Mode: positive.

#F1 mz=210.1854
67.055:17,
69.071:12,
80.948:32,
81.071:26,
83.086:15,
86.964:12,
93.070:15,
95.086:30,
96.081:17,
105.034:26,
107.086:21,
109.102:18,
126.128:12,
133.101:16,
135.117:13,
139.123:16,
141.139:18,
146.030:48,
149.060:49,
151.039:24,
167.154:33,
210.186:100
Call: Tentative composition C13H24NO+. RT = 235 s

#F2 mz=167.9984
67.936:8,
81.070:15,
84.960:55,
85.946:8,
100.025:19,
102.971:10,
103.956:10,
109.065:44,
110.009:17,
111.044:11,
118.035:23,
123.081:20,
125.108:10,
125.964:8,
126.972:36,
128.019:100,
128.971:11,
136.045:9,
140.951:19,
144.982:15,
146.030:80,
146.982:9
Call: No confident match or formula. RT = 13 s

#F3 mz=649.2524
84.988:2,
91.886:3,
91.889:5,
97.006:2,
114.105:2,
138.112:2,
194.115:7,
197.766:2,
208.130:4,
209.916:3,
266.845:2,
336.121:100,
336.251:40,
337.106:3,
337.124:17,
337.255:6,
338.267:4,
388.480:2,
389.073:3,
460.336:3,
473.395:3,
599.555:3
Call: [2M+Na]+ of C18H19NO4, probably Coumarin 314, CCOC(=O)c1cc2cc3c4c(c2oc1=O)CCCN4CCC3. This ion alone may not settle the call. RT = 280 s.
Assigned peaks: 336.121: C17H20O7+• | 208.130: C10H19NNaO2+ | 194.115: C9H17NNaO2+

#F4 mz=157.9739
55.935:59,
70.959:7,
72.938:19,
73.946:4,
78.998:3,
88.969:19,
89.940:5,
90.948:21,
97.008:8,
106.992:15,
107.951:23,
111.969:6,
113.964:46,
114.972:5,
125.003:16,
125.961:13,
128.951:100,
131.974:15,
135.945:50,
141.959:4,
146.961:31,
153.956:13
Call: Reads as inorganic or metal-containing ion. RT = 554 s

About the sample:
Mass spectrometer: Q Exactive
Study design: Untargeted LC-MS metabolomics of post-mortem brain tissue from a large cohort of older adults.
Material: standard mix
Run type: standard
Dataset: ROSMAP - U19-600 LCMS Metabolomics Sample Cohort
